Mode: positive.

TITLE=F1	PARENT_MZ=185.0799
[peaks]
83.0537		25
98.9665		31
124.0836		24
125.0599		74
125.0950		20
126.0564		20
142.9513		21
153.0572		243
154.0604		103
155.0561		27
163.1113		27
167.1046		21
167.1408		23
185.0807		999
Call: The ion is C9H13O4+. May be an in-source fragment. tR 136 s.

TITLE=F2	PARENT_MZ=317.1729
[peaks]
107.0484		999 C7H7O+
108.0535		214
133.0607		133
149.0604		148 C9H9O2+ (C10H16O2 lost)
187.1118		306 C13H15O+ (C6H10O3 lost)
188.1140		89
203.1062		84 C13H15O2+ (C6H10O2 lost)
279.1308		155
280.1396		178
281.1530		257 C19H21O2+ (2 H2O lost)
283.0888		109
283.1484		88
298.1455		142
299.1851		141
Call: Tentative composition C19H25O4+. tR 208 s.

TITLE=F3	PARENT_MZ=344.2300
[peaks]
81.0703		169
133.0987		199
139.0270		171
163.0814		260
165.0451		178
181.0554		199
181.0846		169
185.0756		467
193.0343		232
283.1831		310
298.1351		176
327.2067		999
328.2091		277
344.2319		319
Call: Fragments with one fitting formula: 81.0703 C6H9+. No formula scored well. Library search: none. tR 128 s.

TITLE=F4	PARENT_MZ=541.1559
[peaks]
181.0481		999 C9H9O4+
182.0531		151
199.0604		68 C9H11O5+
281.0659		62 C13H13O7+
281.1425		59
283.1528		74 C15H23O5+
307.1442		56
326.0928		55
328.1387		62
343.1030		280 C15H19O9+ (C9H10O5 lost)
344.1035		127
360.1486		77
506.2723		67
539.2833		115
Call: Tentative composition C24H29O14+. tR 190 s.
Chance of each structure for C24H28O14 [M+H]+: COc1cc(C(=O)OCC2OC(OC(=O)c3cc(OC)c(O)c(OC)c3)C(O)C(O)C2O)cc(OC)c1O (0.14); COc1cc(C(=O)OCC2OC(Oc3c(OC)cc(C(=O)O)cc3OC)C(O)C(O)C2O)cc(OC)c1O (0.13); none of these (0.73)

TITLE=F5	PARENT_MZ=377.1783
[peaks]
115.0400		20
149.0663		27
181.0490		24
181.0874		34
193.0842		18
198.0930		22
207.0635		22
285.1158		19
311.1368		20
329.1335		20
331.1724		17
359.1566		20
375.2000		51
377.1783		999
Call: Neutral losses: CH2O2 to 331.1724. No formula scored well. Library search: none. tR 158 s.

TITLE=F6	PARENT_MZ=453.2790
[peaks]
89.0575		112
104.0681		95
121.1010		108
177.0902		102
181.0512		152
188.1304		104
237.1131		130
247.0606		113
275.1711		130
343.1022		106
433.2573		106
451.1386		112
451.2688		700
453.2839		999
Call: Fragments with one fitting formula: 121.1010 C9H13+. No formula scored well. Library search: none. tR 211 s.

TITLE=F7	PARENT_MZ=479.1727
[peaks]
167.0697		184 C9H11O3+
184.0721		132
185.0786		766
194.0560		383
197.0782		427
209.0791		999 C11H13O4+
227.0901		870 C11H15O5+
251.0889		371 C13H15O5+
263.0889		260 C14H15O5+
281.0970		825
299.1106		522 C14H19O7+ (C6H12O6 lost)
311.1100		307 C15H19O7+ (C5H12O6 lost)
317.1161		297
459.2794		142
Call: [M+H]+ of C20H30O13; probably Kelampayoside A, COc1cc(OC2OC(COC3OCC(O)(CO)C3O)C(O)C(O)C2O)cc(OC)c1OC or a near isomer. tR 135 s.
Chance of each structure for C20H30O13 [M+H]+: Kelampayoside A, COc1cc(OC2OC(COC3OCC(O)(CO)C3O)C(O)C(O)C2O)cc(OC)c1OC (0.24); COc1cc(OC2OC(COC3OCC(O)C(O)C3O)C(O)C(O)C2O)cc(OC)c1OC (0.03); none of these (0.73)

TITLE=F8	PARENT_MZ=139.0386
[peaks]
121.0283		630 C7H5O2+ (H2O lost)
122.0332		78
139.0381		999 C7H7O3+ (precursor)
Call: Ion C7H7O3+, likely [M+H]+ of C7H6O3; structure open. A better scan would help confirm this. tR 174 s.
Chance of each structure for C7H6O3 [M+H]+: Salicylic acid, O=C(O)c1ccccc1O (0.42); 4-Hydroxybenzoic acid, O=C(O)c1ccc(O)cc1 (0.07); none of these (0.51)

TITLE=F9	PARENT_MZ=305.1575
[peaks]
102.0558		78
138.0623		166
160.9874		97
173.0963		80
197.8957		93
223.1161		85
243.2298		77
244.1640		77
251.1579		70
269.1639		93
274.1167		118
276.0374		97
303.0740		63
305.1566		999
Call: Tentative composition C12H26NaO7+. This ion alone may not settle the call. tR 105 s.

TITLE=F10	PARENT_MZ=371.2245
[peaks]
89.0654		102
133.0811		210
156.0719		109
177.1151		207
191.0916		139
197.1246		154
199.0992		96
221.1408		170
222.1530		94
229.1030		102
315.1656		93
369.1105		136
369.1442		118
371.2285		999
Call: The ion is C16H35O9+. A better scan would help confirm this. Much of the strong signal is not assigned to this ion. tR 134 s.

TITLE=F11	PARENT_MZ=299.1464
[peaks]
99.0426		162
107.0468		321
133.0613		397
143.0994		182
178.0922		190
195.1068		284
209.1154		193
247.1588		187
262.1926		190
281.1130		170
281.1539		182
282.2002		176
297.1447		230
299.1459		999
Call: No formula scored well. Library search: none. tR 220 s.

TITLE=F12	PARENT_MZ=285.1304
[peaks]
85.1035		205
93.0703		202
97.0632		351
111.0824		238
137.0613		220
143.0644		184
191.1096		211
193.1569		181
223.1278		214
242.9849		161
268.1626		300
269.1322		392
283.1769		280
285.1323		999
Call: Fragments with one fitting formula: 93.0703 C7H9+. No formula scored well. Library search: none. tR 176 s.

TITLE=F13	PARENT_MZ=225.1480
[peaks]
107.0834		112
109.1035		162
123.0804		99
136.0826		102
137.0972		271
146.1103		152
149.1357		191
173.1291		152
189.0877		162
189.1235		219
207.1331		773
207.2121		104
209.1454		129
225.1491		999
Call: Tentative composition C13H21O3+. tR 190 s.

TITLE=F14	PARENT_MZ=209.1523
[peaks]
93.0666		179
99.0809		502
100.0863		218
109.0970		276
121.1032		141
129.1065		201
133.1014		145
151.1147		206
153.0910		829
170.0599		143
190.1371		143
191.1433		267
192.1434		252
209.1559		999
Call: Fragments with one fitting formula: 133.1014 C10H13+, 99.0809 C6H11O+. No formula scored well. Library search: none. tR 156 s.

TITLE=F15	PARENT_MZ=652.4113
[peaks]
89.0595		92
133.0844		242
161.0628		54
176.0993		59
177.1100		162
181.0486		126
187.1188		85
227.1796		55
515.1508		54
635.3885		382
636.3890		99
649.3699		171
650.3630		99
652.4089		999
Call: Tentative composition C28H62NO15+. tR 182 s.

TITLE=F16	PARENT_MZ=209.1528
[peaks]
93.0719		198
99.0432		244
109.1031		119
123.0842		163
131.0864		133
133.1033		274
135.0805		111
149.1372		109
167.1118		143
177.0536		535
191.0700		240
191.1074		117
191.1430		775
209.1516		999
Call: Ion C13H21O2+, likely [M+H]+ of C13H20O2; structure open. tR 180 s.

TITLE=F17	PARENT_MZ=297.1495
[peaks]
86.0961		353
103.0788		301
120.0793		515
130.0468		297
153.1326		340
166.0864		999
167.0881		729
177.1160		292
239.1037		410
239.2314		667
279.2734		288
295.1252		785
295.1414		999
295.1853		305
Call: Fragments with one fitting formula: 86.0961 C5H12N+. No formula scored well. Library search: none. tR 113 s.

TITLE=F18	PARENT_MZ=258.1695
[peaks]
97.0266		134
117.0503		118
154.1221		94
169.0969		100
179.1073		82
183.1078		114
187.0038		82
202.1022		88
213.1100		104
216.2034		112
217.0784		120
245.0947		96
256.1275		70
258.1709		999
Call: Tentative composition C13H24NO4+. A better scan would help confirm this. tR 183 s.

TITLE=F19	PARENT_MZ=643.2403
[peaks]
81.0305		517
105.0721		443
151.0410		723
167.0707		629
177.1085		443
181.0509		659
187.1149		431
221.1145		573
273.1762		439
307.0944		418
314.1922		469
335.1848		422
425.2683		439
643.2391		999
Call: Tentative composition C33H39O13+. A better scan would help confirm this. Much of the strong signal is not assigned to this ion. tR 213 s.

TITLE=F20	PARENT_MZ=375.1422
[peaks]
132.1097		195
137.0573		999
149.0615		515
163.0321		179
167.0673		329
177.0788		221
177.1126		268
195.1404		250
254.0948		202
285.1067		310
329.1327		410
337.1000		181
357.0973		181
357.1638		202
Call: The ion is C20H23O7+. A better scan would help confirm this. Much of the strong signal is not assigned to this ion. tR 191 s.

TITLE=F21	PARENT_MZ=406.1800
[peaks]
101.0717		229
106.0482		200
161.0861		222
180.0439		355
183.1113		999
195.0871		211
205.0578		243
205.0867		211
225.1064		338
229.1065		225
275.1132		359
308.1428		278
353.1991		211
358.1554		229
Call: Fragments with one fitting formula: 106.0482 C3H8NO3+, 101.0717 C4H9N2O+. Tentative formulas, best first: C20H28N3O4S+, score 0.10. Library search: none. tR 110 s.

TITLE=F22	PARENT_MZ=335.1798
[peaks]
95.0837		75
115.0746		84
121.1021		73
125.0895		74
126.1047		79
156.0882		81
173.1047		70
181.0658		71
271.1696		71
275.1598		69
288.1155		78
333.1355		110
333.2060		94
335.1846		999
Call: Neutral losses: C2H4O2 to 275.1598. Fragments with one fitting formula: 121.1021 C9H13+. No formula scored well. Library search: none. tR 206 s.

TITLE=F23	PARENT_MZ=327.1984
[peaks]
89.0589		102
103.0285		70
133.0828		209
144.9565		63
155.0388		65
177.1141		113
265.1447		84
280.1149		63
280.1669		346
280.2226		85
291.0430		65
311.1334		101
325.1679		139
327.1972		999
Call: Fragments with one fitting formula: 89.0589 C4H9O2+. No formula scored well. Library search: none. tR 130 s.

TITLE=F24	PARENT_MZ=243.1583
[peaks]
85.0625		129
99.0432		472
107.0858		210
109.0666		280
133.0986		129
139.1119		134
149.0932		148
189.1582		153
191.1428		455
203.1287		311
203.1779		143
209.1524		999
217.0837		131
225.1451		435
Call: Tentative composition C13H23O4+. tR 223 s.

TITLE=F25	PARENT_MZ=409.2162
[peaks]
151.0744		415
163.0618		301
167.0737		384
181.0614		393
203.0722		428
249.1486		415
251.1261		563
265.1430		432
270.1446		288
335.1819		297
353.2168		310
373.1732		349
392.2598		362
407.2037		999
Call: Tentative formulas, best first: C17H33N2O9+, score 0.10. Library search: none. tR 208 s.

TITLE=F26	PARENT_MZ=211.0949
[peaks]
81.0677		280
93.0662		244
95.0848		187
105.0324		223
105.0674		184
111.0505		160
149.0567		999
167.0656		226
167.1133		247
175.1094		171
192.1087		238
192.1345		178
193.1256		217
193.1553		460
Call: Tentative composition C11H15O4+. A better scan would help confirm this. Much of the strong signal is not assigned to this ion. tR 200 s.

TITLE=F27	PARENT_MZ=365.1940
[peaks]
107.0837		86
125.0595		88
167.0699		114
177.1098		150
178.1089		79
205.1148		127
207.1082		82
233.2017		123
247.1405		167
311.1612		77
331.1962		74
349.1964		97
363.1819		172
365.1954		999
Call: Ion C20H29O6+, likely [M+H]+ of C20H28O6; structure open. tR 210 s.

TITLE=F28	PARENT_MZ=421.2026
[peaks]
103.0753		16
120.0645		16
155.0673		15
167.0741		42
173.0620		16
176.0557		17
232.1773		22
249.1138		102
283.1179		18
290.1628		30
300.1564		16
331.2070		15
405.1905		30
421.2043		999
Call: Tentative composition C17H34NaO10+. This ion alone may not settle the call. tR 166 s.

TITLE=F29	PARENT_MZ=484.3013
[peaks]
107.0884		110
156.0813		78 C11H10N+
177.1150		78
185.0827		182
232.1314		133 C14H18NO2+
295.1486		117 C11H23N2O7+ (C13H19N lost)
313.1081		68
367.1842		112 C18H27N2O6+ (C6H15NO lost)
409.2671		91 C22H37N2O5+ (C2H5NO2 lost)
438.2994		80
465.2685		72
481.2392		81
482.2575		106
484.2970		999 C24H42N3O7+ (precursor)
Call: Tentative composition C24H42N3O7+. The call may need more than this one scan. tR 205 s.

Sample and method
Organism: Homo sapiens
MS platform: maXis
Preparation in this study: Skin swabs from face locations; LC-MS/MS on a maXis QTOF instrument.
Material: facial skin swab
Treatment: Colgate facial cleanser
Time: day 1, 8 hours after first use
Study: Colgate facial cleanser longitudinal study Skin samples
